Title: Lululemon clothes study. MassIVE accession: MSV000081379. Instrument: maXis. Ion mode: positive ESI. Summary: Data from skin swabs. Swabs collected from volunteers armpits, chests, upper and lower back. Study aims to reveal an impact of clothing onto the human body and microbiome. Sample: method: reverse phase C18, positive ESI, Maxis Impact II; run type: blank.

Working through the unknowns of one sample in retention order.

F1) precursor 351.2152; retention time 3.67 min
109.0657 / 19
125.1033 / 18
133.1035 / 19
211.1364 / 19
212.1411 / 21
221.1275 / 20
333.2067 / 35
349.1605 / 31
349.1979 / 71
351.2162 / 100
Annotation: Ion formula probably C18H32NaO5+. Another ion of the same compound would help confirm this.

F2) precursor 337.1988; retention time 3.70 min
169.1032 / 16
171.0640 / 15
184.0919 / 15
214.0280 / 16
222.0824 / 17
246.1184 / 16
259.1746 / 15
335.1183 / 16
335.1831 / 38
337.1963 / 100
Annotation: Ion formula probably C17H30NaO5+. Another ion of the same compound would help confirm this.

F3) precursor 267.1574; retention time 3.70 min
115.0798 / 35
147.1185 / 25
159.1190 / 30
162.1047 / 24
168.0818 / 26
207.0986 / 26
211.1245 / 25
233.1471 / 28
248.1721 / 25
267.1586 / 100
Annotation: Ion formula probably C15H23O4+. A better scan would help confirm this. Some main peaks are unassigned, so the spectrum may be mixed.

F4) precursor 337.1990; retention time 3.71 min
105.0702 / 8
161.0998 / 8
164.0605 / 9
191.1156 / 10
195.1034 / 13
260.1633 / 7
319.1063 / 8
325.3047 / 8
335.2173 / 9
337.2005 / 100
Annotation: Ion formula probably C17H30NaO5+. Another ion of the same compound would help confirm this.

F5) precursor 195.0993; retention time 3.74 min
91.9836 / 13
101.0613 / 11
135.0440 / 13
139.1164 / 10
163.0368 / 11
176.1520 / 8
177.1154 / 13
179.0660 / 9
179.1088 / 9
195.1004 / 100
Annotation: Ion formula probably C9H16NaO3+. A better scan would help confirm this.

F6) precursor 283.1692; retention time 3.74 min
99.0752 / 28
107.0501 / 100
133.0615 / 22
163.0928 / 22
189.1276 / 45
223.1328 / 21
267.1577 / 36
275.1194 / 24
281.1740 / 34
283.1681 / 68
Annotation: Ion formula probably C19H23O2+. Some main peaks are unassigned, so the spectrum may be mixed.

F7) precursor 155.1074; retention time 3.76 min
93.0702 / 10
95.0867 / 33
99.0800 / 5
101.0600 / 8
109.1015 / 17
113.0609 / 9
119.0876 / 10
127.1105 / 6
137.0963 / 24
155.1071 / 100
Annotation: C9H15O2+; most likely C9H14O2 as [M+H]+. No structure assigned. Confidence 0.88.
Ranked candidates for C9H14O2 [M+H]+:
5-pent-1-enyloxolan-2-one, CCCC=CC1CCC(=O)O1, p=0.13
5-(3-methylbut-1-enyl)oxolan-2-one, CC(C)C=CC1CCC(=O)O1, p=0.04
something else, p=0.83
Assigned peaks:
m/z 155.1071 precursor
m/z 137.0963 C9H13O+ (loss of H2O)
m/z 127.1105 C8H15O+ (loss of CO)
m/z 113.0609 C6H9O2+ (loss of C3H6)
m/z 109.1015 C8H13+ (loss of CH2O2)
m/z 101.0600 C5H9O2+ (loss of C4H6)
m/z 99.0800 C6H11O+ (loss of C3H4O)
m/z 95.0867 C7H11+ (loss of C2H4O2)
m/z 93.0702 C7H9+ (loss of C2H6O2)

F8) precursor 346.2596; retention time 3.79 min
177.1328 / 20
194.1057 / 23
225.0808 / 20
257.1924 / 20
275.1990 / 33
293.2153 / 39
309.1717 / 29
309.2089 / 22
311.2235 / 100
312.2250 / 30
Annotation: Composition C18H36NO5+; not identified further. A better scan would help confirm this. Some main peaks are unassigned, so the spectrum may be mixed.

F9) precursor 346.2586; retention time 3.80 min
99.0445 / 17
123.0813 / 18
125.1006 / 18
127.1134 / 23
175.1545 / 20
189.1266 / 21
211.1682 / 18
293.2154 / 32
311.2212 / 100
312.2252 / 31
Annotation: C18H36NO5+; most likely C18H32O5 as [M+NH4]+. No structure assigned. A better scan would help confirm this. Confidence 0.92.
Assigned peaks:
m/z 311.2212 C18H31O4+ (loss of H2O + NH3)
m/z 211.1682 C13H23O2+
m/z 189.1266 C13H17O+
m/z 127.1134 C8H15O+
m/z 123.0813 C8H11O+
m/z 99.0445 C5H7O2+

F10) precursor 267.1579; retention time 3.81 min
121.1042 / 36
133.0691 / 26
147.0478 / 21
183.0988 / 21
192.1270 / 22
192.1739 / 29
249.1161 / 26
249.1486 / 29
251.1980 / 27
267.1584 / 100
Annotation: Ion formula probably C15H23O4+. Some main peaks are unassigned, so the spectrum may be mixed.

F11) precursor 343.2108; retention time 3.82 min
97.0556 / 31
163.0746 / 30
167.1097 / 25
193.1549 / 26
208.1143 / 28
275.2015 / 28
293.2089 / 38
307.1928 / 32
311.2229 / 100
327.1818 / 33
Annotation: Precursor loses 2 H2O to 307.1928. No confident formula. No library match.

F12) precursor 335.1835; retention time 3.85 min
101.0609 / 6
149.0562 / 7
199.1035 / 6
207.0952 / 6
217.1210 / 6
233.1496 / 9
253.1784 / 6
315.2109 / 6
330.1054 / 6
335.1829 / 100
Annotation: Ion formula probably C17H28NaO5+. Another ion of the same compound would help confirm this.

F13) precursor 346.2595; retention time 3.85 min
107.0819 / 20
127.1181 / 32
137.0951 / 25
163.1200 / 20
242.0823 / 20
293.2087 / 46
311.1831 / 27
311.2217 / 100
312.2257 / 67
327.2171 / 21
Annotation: Composition C18H36NO5+; not identified further. A better scan would help confirm this. Some main peaks are unassigned, so the spectrum may be mixed.

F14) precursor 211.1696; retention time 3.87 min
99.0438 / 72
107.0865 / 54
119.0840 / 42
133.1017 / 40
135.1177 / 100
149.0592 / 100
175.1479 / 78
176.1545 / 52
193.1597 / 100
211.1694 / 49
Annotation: Composition C13H23O2+; not identified further.

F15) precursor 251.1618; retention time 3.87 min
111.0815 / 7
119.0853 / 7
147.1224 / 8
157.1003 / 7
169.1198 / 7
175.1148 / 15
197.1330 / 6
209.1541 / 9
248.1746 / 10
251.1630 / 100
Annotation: Ion formula probably C15H23O3+. A better scan would help confirm this.

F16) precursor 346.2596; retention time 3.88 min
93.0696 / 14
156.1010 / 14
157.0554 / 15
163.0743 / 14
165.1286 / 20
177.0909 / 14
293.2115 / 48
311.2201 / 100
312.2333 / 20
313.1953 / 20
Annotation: C18H36NO5+; most likely C18H32O5 as [M+NH4]+. No structure assigned. A better scan would help confirm this. Confidence 0.92.
Assigned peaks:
m/z 311.2201 C18H31O4+ (loss of H2O + NH3)
m/z 293.2115 C18H29O3+ (loss of 2 H2O + NH3)
m/z 177.0909 C11H13O2+
m/z 165.1286 C11H17O+
m/z 163.0743 C10H11O2+
m/z 156.1010 C8H14NO2+
m/z 93.0696 C7H9+

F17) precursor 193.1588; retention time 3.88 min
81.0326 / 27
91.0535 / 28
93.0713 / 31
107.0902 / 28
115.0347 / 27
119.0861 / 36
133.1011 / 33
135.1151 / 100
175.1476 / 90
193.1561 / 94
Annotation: Precursor loses H2O to 175.1476. Ranked ion formulas (unconfirmed): C13H21O+, score 0.88. Assuming C13H21O+: fragments: 175.1476 C13H19+, 135.1151 C10H15+, 133.1011 C10H13+, 119.0861 C9H11+, 93.0713 C7H9+, 91.0535 C7H7+, 81.0326 C5H5O+. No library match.

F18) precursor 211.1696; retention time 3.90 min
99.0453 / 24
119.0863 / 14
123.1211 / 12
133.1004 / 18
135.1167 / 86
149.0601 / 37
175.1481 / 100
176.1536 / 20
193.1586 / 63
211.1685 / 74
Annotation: C13H23O2+; most likely C13H22O2 as [M+H]+. No structure assigned. Confidence 0.87.
Assigned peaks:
m/z 211.1685 precursor
m/z 193.1586 C13H21O+ (loss of H2O)
m/z 175.1481 C13H19+ (loss of 2 H2O)
m/z 135.1167 C10H15+ (loss of C3H8O2)
m/z 133.1004 C10H13+ (loss of C3H10O2)
m/z 99.0453 C5H7O2+

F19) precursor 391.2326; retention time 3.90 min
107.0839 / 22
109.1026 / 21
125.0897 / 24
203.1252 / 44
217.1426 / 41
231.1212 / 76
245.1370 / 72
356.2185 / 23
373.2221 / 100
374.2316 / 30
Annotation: Tentatively Lubiprostone, CCCCC(F)(F)C1(O)CCC2C(CC(=O)C2CCCCCCC(=O)O)O1 (C20H32F2O5, [M+H]+). A better scan would help confirm this. Confidence 0.52.
Ranked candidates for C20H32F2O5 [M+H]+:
Lubiprostone, CCCCC(F)(F)C1(O)CCC2C(CC(=O)C2CCCCCCC(=O)O)O1, p=0.52
something else, p=0.48
Assigned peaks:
m/z 373.2221 C20H31F2O4+ (loss of H2O)
m/z 217.1426 C11H21O4+
m/z 109.1026 C8H13+
m/z 107.0839 C8H11+

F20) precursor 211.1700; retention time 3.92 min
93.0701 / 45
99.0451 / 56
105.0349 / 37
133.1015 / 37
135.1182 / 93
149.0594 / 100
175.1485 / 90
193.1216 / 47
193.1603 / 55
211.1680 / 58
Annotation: Ion formula probably C13H23O2+. Confidence 0.68.
Ranked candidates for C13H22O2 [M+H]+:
Octahydro-2,5,5,8a-tetramethyl-7H-1-benzopyran-7-one, CC1CCC2C(C)(C)CC(=O)CC2(C)O1, p=0.09
6,7,9,10-tetramethyl-1-oxaspiro[4.5]decan-2-one, CC1CC(C)C(C)C2(CCC(=O)O2)C1C, p=0.05
6-methyl-2-(2-oxopropyl)-3-propan-2-ylcyclohexan-1-one, CC(=O)CC1C(=O)C(C)CCC1C(C)C, p=0.03
something else, p=0.83
Assigned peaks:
m/z 211.1680 precursor
m/z 193.1603 C13H21O+ (loss of H2O)
m/z 175.1485 C13H19+ (loss of 2 H2O)
m/z 135.1182 C10H15+ (loss of C3H8O2)
m/z 133.1015 C10H13+ (loss of C3H10O2)
m/z 99.0451 C5H7O2+
m/z 93.0701 C7H9+

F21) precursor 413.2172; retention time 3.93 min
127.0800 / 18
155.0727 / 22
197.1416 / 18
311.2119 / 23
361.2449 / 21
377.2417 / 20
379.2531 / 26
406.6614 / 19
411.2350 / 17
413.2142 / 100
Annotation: Composition C19H34NaO8+; not identified further. Another ion of the same compound would help confirm this. Some main peaks are unassigned, so the spectrum may be mixed.

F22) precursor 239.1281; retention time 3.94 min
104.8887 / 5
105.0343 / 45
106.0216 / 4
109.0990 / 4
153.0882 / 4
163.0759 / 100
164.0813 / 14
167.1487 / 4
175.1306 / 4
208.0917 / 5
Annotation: C13H19O4+; most likely C13H18O4 as [M+H]+. No structure assigned. Likely class: Benzene and substituted derivatives. A better scan would help confirm this. Confidence 0.93.
Ranked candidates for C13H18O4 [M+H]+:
1-(2-hydroxypropoxy)propan-2-yl benzoate, CC(O)COCC(C)OC(=O)c1ccccc1, p=0.17
1-(1-hydroxypropan-2-yloxy)propan-2-yl benzoate, CC(CO)OCC(C)OC(=O)c1ccccc1, p=0.08
2-(2-hydroxypropoxy)propyl benzoate, CC(O)COC(C)COC(=O)c1ccccc1, p=0.08
3-(3-hydroxypropoxy)propyl benzoate, O=C(OCCCOCCCO)c1ccccc1, p=0.05
2-(1-hydroxypropan-2-yloxy)propyl benzoate, CC(CO)OC(C)COC(=O)c1ccccc1, p=0.04
something else, p=0.58
Assigned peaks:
m/z 163.0759 C10H11O2+ (loss of C3H8O2)
m/z 105.0343 C7H5O+

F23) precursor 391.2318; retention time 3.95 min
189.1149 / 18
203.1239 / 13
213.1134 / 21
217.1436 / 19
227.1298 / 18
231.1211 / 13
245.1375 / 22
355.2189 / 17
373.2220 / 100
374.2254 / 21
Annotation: Ion formula probably C19H35O8+.
Assigned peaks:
m/z 373.2220 C19H33O7+ (loss of H2O)
m/z 245.1375 C12H21O5+
m/z 231.1211 C11H19O5+
m/z 227.1298 C12H19O4+
m/z 217.1436 C11H21O4+
m/z 213.1134 C11H17O4+

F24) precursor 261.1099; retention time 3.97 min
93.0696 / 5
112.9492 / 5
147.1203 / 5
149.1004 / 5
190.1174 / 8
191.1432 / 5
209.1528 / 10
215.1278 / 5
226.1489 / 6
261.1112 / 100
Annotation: Ion formula probably C13H18NaO4+. Another ion of the same compound would help confirm this.

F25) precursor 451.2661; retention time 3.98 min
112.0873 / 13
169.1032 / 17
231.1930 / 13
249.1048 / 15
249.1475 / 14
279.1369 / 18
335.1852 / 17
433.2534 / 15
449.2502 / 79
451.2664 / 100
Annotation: Precursor loses H2O to 433.2534. No confident formula. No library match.

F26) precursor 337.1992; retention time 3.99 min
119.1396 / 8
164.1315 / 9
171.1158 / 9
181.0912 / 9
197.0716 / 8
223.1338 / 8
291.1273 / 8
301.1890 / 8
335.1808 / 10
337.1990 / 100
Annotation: Ion formula probably C15H25N6O3+. A better scan would help confirm this. Confidence 0.72.
Assigned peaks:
m/z 337.1990 precursor
m/z 197.0716 C12H9N2O+

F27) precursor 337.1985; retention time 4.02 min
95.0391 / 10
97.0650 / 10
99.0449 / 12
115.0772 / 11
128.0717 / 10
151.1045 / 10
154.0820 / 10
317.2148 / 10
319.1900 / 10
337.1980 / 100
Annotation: Likely C1CN(c2nc(N3CCOCC3)nc(N3CCOCC3)n2)CCO1 (C15H24N6O3, [M+H]+). A better scan would help confirm this. Confidence 0.70.
Ranked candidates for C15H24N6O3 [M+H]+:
C1CN(c2nc(N3CCOCC3)nc(N3CCOCC3)n2)CCO1, p=0.70
something else, p=0.30
Assigned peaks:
m/z 337.1980 precursor
m/z 319.1900 C15H23N6O2+ (loss of H2O)
m/z 128.0717 C6H10NO2+
m/z 115.0772 C6H11O2+
m/z 99.0449 C5H7O2+
m/z 97.0650 C6H9O+

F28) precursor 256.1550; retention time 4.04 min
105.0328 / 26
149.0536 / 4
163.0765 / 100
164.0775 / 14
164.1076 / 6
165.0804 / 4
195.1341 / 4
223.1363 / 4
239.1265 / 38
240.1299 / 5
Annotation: C13H22NO4+; most likely C13H18O4 as [M+NH4]+. No structure assigned. A better scan would help confirm this. Confidence 0.90.
Assigned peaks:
m/z 239.1265 C13H19O4+ (loss of NH3)
m/z 164.1076 C10H14NO+ (loss of C3H8O3)
m/z 163.0765 C10H11O2+ (loss of C3H11NO2)
m/z 105.0328 C7H5O+

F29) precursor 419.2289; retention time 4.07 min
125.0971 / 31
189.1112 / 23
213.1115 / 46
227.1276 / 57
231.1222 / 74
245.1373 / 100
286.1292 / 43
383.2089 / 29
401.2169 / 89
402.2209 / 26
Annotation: Ion formula probably C20H35O9+.
Assigned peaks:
m/z 401.2169 C20H33O8+ (loss of H2O)
m/z 383.2089 C20H31O7+ (loss of 2 H2O)
m/z 245.1373 C12H21O5+
m/z 231.1222 C11H19O5+
m/z 227.1276 C12H19O4+
m/z 213.1115 C11H17O4+
m/z 189.1112 C9H17O4+
m/z 125.0971 C8H13O+

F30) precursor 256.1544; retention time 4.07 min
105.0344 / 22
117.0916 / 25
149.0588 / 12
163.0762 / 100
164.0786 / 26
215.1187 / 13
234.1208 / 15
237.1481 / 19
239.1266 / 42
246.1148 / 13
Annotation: Ion formula probably C13H22NO4+. Confidence 0.80.
Assigned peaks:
m/z 239.1266 C13H19O4+ (loss of NH3)
m/z 163.0762 C10H11O2+ (loss of C3H11NO2)
m/z 117.0916 C6H13O2+
m/z 105.0344 C7H5O+

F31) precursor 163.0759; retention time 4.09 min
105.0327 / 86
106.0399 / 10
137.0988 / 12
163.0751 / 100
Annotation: Ion formula probably C10H11O2+. May be an in-source fragment. Confidence 0.89.
Assigned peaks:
m/z 163.0751 precursor
m/z 105.0327 C7H5O+ (loss of C3H6O)

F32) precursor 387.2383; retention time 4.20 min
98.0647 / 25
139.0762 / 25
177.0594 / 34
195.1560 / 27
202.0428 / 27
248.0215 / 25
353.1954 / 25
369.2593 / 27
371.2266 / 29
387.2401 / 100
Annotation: Composition C20H35O7+; not identified further. Another ion of the same compound would help confirm this. Some main peaks are unassigned, so the spectrum may be mixed.

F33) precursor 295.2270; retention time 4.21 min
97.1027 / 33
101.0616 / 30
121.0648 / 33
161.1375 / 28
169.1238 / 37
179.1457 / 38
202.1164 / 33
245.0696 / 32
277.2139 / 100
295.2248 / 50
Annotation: Composition C18H31O3+; not identified further. Some main peaks are unassigned, so the spectrum may be mixed.

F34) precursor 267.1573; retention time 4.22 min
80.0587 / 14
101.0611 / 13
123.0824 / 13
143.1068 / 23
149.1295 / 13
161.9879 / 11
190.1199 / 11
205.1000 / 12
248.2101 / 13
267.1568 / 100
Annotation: Ion formula probably C15H23O4+. A better scan would help confirm this.
